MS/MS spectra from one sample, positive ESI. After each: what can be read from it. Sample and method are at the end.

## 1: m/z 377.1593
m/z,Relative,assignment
109.065,25,C7H9O+
119.086,30,C9H11+
133.101,27,
135.080,28,
145.101,25,
149.096,27,
159.117,26,
161.096,25,
243.138,25,C16H19O2+
271.133,29,C17H19O3+
285.149,28,C18H21O3+ loss of C2H4O4
299.128,25,C18H19O4+ loss of C2H6O3
299.164,31,C19H23O3+ loss of CH2O4
313.144,30,C19H21O4+ loss of CH2O2 + H2O
313.180,40,
317.139,26,C18H21O5+ loss of C2H4O2
331.153,35,C19H23O5+ loss of CH2O2
331.191,31,
341.175,41,
359.148,46,
359.186,59,
377.158,100,C20H25O7+ precursor
ID: C20H25O7+; most likely C20H24O7 as [M+H]+. No structure assigned. Confidence 0.76. Eluted at 7.0 min.

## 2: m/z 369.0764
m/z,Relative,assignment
109.076,4,C6H9N2+
121.076,2,C7H9N2+
141.066,28,C6H9N2O2+
154.073,1,
158.976,21,C7H5Cl2+
172.992,5,C8H7Cl2+
176.039,6,C11H9Cl+•
181.097,8,C9H13N2O2+
184.992,1,C9H7Cl2+
199.008,1,
200.987,7,C9H7Cl2O+
327.030,28,C14H13Cl2N2O3+ loss of C3H6
334.172,1,
369.077,100,C17H19Cl2N2O3+ precursor
ID: C17H19Cl2N2O3+; most likely C17H18Cl2N2O3 as [M+H]+. No structure assigned. Confidence 0.85. Eluted at 7.1 min.

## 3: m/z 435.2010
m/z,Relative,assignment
93.070,42,C7H9+
95.086,50,C7H11+
105.070,41,C8H9+
107.086,59,C8H11+
109.065,47,C7H9O+
119.086,62,C9H11+
121.101,64,
123.081,60,
133.101,62,
135.081,57,
145.101,57,
149.096,52,
161.096,56,
165.091,43,C10H13O2+
173.096,41,
177.091,42,C11H13O2+
191.107,42,C12H15O2+
283.169,41,C19H23O2+
371.185,71,C22H27O5+ loss of CH2O2 + H2O
399.175,55,
417.188,100,
435.200,97,C23H31O8+ precursor
ID: Best ion formula, uncertain: C23H31O8+. Confidence 0.78. Eluted at 7.1 min.

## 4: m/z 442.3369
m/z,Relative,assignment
97.065,5,C6H9O+
99.081,5,C6H11O+
101.097,3,
109.065,3,
115.076,10,C6H11O2+
117.091,100,C6H13O2+
123.081,4,
175.133,39,C9H19O3+
233.174,15,C12H25O4+
251.185,6,C12H27O5+
347.149,6,
361.164,6,
361.202,4,
375.143,5,
379.175,6,
389.151,5,
389.202,6,
393.151,6,
407.163,9,
407.208,6,
425.178,5,
425.310,11,C21H45O8+ loss of NH3
ID: [M+NH4]+ of C21H44O8, probably PPG (7), CC(O)COC(C)COC(C)COC(C)COC(C)COC(C)COC(C)CO. Confidence 0.72. Eluted at 7.2 min.
Structure candidates for C21H44O8 [M+NH4]+, most likely first: 72% PPG (7), CC(O)COC(C)COC(C)COC(C)COC(C)COC(C)COC(C)CO | 4% CC(O)COCC(C)OCC(C)OCC(C)OCC(C)OCC(C)OCC(C)O | 24% none of these

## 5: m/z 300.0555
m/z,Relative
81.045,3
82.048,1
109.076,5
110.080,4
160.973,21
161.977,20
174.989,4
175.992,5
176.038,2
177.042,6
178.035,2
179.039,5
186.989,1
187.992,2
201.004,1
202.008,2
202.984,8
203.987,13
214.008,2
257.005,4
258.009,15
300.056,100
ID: Losses from the precursor: C3H6 to 258.009. By mass alone: 81.045 C4H5N2+. Eluted at 7.2 min.

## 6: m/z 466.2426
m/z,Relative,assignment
87.044,41,C4H7O2+
107.086,27,C8H11+
109.065,27,C7H9O+
119.086,38,C9H11+
121.101,36,
123.081,25,
155.070,53,C8H11O3+
269.154,26,C18H21O2+
339.159,26,C21H23O4+
357.169,26,C21H25O5+
367.192,32,C23H27O4+ loss of CH9NO4
371.145,29,
385.156,37,
385.205,56,
395.184,25,
403.166,64,
403.222,50,C19H33NO8+•
413.199,67,
431.166,66,
431.216,100,
449.170,80,
449.225,34,
ID: The ion is C24H36NO8+. Confidence 0.99. Eluted at 7.2 min.

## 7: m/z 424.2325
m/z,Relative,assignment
119.086,23,C9H11+
121.102,25,
157.102,22,
241.123,25,
283.133,28,
301.144,27,
315.159,36,C19H23O4+
325.180,35,C21H25O3+ loss of CH9NO4
329.138,41,C19H21O5+ loss of C3H13NO2
329.176,27,C20H25O4+ loss of C2H9NO3
343.153,52,C20H23O5+ loss of C2H11NO2
343.191,53,C21H27O4+ loss of CH7NO3
347.149,29,C19H23O6+ loss of C3H11NO
361.164,65,C20H25O6+ loss of C2H9NO
361.202,38,C21H29O5+ loss of CH5NO2
371.148,26,
371.185,55,C22H27O5+ loss of 2 H2O + NH3
375.144,33,
389.158,100,
389.197,80,C22H29O6+ loss of H2O + NH3
407.165,82,
407.210,29,
ID: C22H34NO7+; most likely C22H30O7 as [M+NH4]+. No structure assigned. Confidence 0.89. Eluted at 7.2 min.

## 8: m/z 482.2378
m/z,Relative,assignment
95.086,31,C7H11+
107.086,39,C8H11+
119.086,29,C9H11+
121.102,33,
123.080,25,
133.102,32,
135.081,31,
149.096,31,
151.075,25,C9H11O2+
159.117,27,
161.097,31,
177.091,31,C11H13O2+
203.107,29,C13H15O2+
387.181,35,C22H27O6+ loss of C2H9NO3
401.197,59,C23H29O6+ loss of CH7NO3
419.214,43,
429.183,50,
429.233,27,
433.192,35,
447.205,100,
465.168,27,
465.224,48,
ID: C24H36NO9+; most likely C24H32O9 as [M+NH4]+. No structure assigned. Confidence 0.99. Eluted at 7.2 min.

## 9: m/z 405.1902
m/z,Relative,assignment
107.086,22,C8H11+
119.086,21,C9H11+
133.101,24,
135.081,27,
137.096,22,C9H13O+
145.101,27,
161.096,22,
171.117,26,C13H15+
173.096,21,
189.092,20,C12H13O2+
199.112,21,C14H15O+
225.127,22,C16H17O+
281.154,23,C19H21O2+
299.164,22,C19H23O3+
327.159,29,C20H23O4+ loss of C2H6O3
341.175,31,C21H25O4+ loss of CH2O2 + H2O
345.170,23,C20H25O5+ loss of C2H4O2
359.185,31,C21H27O5+ loss of CH2O2
369.170,32,C22H25O5+ loss of 2 H2O
387.178,63,
387.218,23,
405.190,100,C22H29O7+ precursor
ID: C22H29O7+; most likely C22H28O7 as [M+H]+. No structure assigned. Confidence 0.87. Eluted at 7.2 min.

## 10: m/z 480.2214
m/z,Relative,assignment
95.086,26,C7H11+
109.065,27,C7H9O+
119.086,31,C9H11+
121.065,26,C8H9O+
121.101,29,
123.080,33,
133.102,26,
149.097,27,
151.076,25,C9H11O2+
159.117,25,
173.096,28,
189.090,25,
385.162,32,
399.174,45,
399.226,36,
417.189,52,
427.171,31,
427.220,42,C21H33NO8+•
445.178,100,
445.230,38,
463.194,64,
480.226,34,C24H34NO9+ precursor
ID: Best ion formula, uncertain: C24H34NO9+. Confidence 0.56. Eluted at 7.2 min.

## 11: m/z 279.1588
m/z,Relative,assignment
107.086,27,C8H11+
119.086,30,C9H11+
133.101,28,
145.101,33,
159.117,48,
173.096,35,
173.132,51,C13H17+
175.112,28,C12H15O+
177.091,28,C11H13O2+
187.112,32,C13H15O+ loss of C3H8O3
191.107,35,C12H15O2+ loss of C4H8O2
201.091,27,C13H13O2+ loss of C3H10O2
201.127,47,C14H17O+ loss of C2H6O3
205.122,27,C13H17O2+ loss of C3H6O2
215.143,36,C15H19O+ loss of CH2O2 + H2O
219.102,40,C13H15O3+ loss of C3H8O
219.137,64,C14H19O2+ loss of C2H4O2
233.117,26,C14H17O3+ loss of C2H6O
233.153,57,C15H21O2+ loss of CH2O2
243.138,33,C16H19O2+ loss of 2 H2O
261.149,87,C16H21O3+ loss of H2O
279.160,100,C16H23O4+ precursor
ID: C16H23O4+; most likely C16H22O4 as [M+H]+. No structure assigned. Confidence 0.90. Eluted at 7.2 min.

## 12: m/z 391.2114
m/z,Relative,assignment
107.086,55,C8H11+
109.065,47,C7H9O+
119.086,45,C9H11+
121.101,46,
123.081,46,
133.102,43,
135.080,50,
145.101,56,
149.023,72,C8H5O3+
161.096,43,
267.138,50,
285.149,50,C18H21O3+
299.164,45,C19H23O3+ loss of C3H8O3
313.143,47,C19H21O4+ loss of C3H10O2
327.159,58,C20H23O4+ loss of C2H8O2
327.196,49,C21H27O3+ loss of CH2O2 + H2O
331.154,50,C19H23O5+ loss of C3H8O
345.170,69,C20H25O5+ loss of C2H6O
355.191,51,C22H27O4+ loss of 2 H2O
373.164,91,
373.202,90,C22H29O5+ loss of H2O
391.213,100,C22H31O6+ precursor
ID: Best ion formula, uncertain: C22H31O6+. Confidence 0.88. Eluted at 7.3 min.
Structure candidates for C22H30O6 [M+H]+, most likely first: 13% CC(=O)OC1CCC2(C)C(CCC3=CCOC3=O)=C(C)C(=O)C(O)C2C1(C)C | 87% none of these

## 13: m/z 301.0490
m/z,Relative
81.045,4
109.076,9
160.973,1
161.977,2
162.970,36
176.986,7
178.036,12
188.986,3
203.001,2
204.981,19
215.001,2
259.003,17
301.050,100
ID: Losses from the precursor: C3H6 to 259.003. By mass alone: 109.076 C6H9N2+. Eluted at 7.3 min.

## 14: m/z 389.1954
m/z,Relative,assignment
95.086,17,C7H11+
107.086,19,C8H11+
119.086,26,C9H11+
121.102,18,
123.081,17,
135.080,19,
145.101,15,
149.096,17,
157.101,19,
161.096,17,
255.137,18,
283.169,20,C19H23O2+
311.128,17,C19H19O4+ loss of C3H10O2
311.165,18,C20H23O3+ loss of C2H6O3
325.143,17,C20H21O4+ loss of C2H8O2
325.180,29,C21H25O3+ loss of CH2O2 + H2O
329.175,19,C20H25O4+ loss of C2H4O2
343.190,26,C21H27O4+ loss of CH2O2
353.174,26,C22H25O4+ loss of 2 H2O
371.148,27,
371.186,48,C22H27O5+ loss of H2O
389.196,100,C22H29O6+ precursor
ID: C22H29O6+; most likely C22H28O6 as [M+H]+. No structure assigned. Confidence 0.84. Eluted at 7.3 min.
Structure candidates for C22H28O6 [M+H]+, most likely first: 22% Quassin, COC1=CC(C)C2CC3OC(=O)CC4C(C)=C(OC)C(=O)C(C2(C)C1=O)C34C | 8% COC1(C)C2(C(C)C)OC2C2OC23C2(C)CCC4=C(COC4=O)C2CC2OC213 | 4% CC(C)C1(C)CC2OC23C2(C)CCC4=C(COC4=O)C2CC2OC23C1(O)C=O | 4% COC1=CC(C)C2CC3OC(=O)C=C4C(C)C5OCOC5C(C43C)C2(C)C1=O | 62% none of these

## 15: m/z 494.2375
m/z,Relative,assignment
93.071,29,C7H9+
95.086,38,C7H11+
107.086,36,C8H11+
109.065,37,C7H9O+
119.086,33,C9H11+
121.101,37,
133.101,33,
135.081,33,
149.096,32,
151.076,28,C9H11O2+
159.117,33,
161.096,30,
163.076,32,C10H11O2+
175.112,29,C12H15O+
189.091,27,C12H13O2+
353.174,30,C22H25O4+
399.181,28,C23H27O6+ loss of C2H9NO3
413.192,74,
431.210,59,
441.183,61,
459.199,100,
477.213,75,C25H33O9+ loss of NH3
ID: C25H36NO9+; most likely C25H32O9 as [M+NH4]+. No structure assigned. Confidence 0.97. Eluted at 7.3 min.

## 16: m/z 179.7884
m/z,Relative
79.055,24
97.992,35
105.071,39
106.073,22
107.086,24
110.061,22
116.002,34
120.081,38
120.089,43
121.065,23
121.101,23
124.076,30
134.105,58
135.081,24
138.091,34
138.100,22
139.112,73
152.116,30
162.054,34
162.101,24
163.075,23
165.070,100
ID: Unknown. Eluted at 7.3 min.

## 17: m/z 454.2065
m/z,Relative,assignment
107.086,31,C8H11+
119.086,34,C9H11+
121.101,30,
135.080,34,
285.149,30,C18H21O3+
341.175,31,C21H25O4+
345.170,33,C20H25O5+
355.191,36,
359.148,55,
359.186,33,C21H27O5+ loss of CH5NO4
373.160,40,
373.204,51,
387.138,33,
387.185,32,
391.172,70,
391.214,33,
401.148,41,
401.200,64,
405.150,52,
419.159,100,
419.217,91,
437.173,71,
ID: C22H32NO9+; most likely C22H28O9 as [M+NH4]+. No structure assigned. This scan alone may not settle the call. Confidence 0.91. Eluted at 7.3 min.

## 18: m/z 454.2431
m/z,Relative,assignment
95.086,33,C7H11+
119.086,39,C9H11+
121.101,35,
123.081,33,
133.101,38,
135.080,35,
149.096,38,
151.075,32,C9H11O2+
161.096,36,
345.169,32,C20H25O5+
355.190,34,C22H27O4+ loss of CH9NO4
359.149,33,C20H23O6+ loss of C3H13NO2
359.185,35,C21H27O5+ loss of C2H9NO3
373.163,42,
373.201,65,C22H29O5+ loss of CH7NO3
391.171,81,
391.221,40,
401.198,67,
405.147,45,
419.159,100,
419.217,78,
437.173,72,
ID: The ion is C23H36NO8+. Confidence 0.99. Eluted at 7.3 min.

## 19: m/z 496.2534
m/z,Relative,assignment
95.086,37,C7H11+
107.086,43,C8H11+
109.065,37,C7H9O+
109.102,35,C8H13+
119.086,44,C9H11+
121.101,45,
123.081,34,
133.101,40,
147.080,36,C10H11O+
149.096,41,
151.076,36,C9H11O2+
159.117,35,
161.096,34,
175.112,45,C12H15O+
177.091,36,C11H13O2+
187.112,36,C13H15O+
397.201,50,C24H29O5+ loss of CH9NO4
415.216,71,
433.184,37,
443.206,55,C25H31O7+ loss of 2 H2O + NH3
461.223,100,
479.182,44,
ID: C25H38NO9+; most likely C25H34O9 as [M+NH4]+. No structure assigned. Confidence 0.94. Eluted at 7.4 min.

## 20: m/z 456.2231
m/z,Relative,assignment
95.086,33,C7H11+
101.060,38,C5H9O2+
107.086,43,C8H11+
109.065,35,C7H9O+
109.102,35,C8H13+
119.086,30,C9H11+
121.101,47,
123.081,46,
135.081,35,
137.096,30,C9H13O+
149.096,34,
175.112,34,C12H15O+
343.154,32,C20H23O5+
361.164,42,C20H25O6+ loss of C2H9NO3
375.180,46,C21H27O6+ loss of CH7NO3
379.174,33,
389.157,42,
393.194,57,
403.167,50,
403.212,35,
407.170,56,C21H27O8+ loss of CH7NO
421.181,100,
ID: C22H34NO9+; most likely C22H30O9 as [M+NH4]+. No structure assigned. Confidence 0.97. Eluted at 7.5 min.

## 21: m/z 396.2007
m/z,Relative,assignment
107.086,16,C8H11+
171.117,16,C13H15+
241.123,18,
245.153,17,C16H21O2+
269.154,20,C18H21O2+
273.149,24,C17H21O3+
287.164,23,C18H23O3+
297.149,17,C19H21O3+ loss of CH9NO4
301.144,34,C18H21O4+ loss of C2H9NO3
315.160,40,C19H23O4+ loss of CH7NO3
315.196,20,
319.154,31,C18H23O5+ loss of C2H7NO2
329.138,20,C19H21O5+ loss of CH9NO2
333.170,65,C19H25O5+ loss of CH5NO2
343.154,29,C20H23O5+ loss of 2 H2O + NH3
343.191,29,
347.149,43,C19H23O6+ loss of CH7NO
361.164,89,C20H25O6+ loss of H2O + NH3
361.202,38,
379.174,100,
379.213,18,
396.202,20,C20H30NO7+ precursor
ID: C20H30NO7+; most likely C20H26O7 as [M+NH4]+. No structure assigned. Confidence 0.97. Eluted at 7.5 min.

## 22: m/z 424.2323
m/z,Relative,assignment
107.086,26,C8H11+
119.086,32,C9H11+
135.080,25,
255.138,27,
283.169,26,C19H23O2+
301.143,29,
315.159,26,C19H23O4+
325.180,33,C21H25O3+ loss of CH9NO4
329.138,30,C19H21O5+ loss of C3H13NO2
329.175,35,C20H25O4+ loss of C2H9NO3
343.153,32,
343.191,62,C21H27O4+ loss of CH7NO3
347.149,26,C19H23O6+ loss of C3H11NO
361.163,46,
361.202,47,C21H29O5+ loss of CH5NO2
371.185,51,C22H27O5+ loss of 2 H2O + NH3
375.140,30,
375.184,33,
389.157,81,
389.197,100,C22H29O6+ loss of H2O + NH3
407.168,77,
407.208,56,C22H31O7+ loss of NH3
ID: C22H34NO7+; most likely C22H30O7 as [M+NH4]+. No structure assigned. Confidence 0.89. Eluted at 7.6 min.

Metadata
Source given for the study: environmental samples
Acquired on: Q Exactive
Preparation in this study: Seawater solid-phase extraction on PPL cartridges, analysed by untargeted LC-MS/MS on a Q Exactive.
Extract: PPL solid-phase extraction
Material: coastal sea water DOM
Study: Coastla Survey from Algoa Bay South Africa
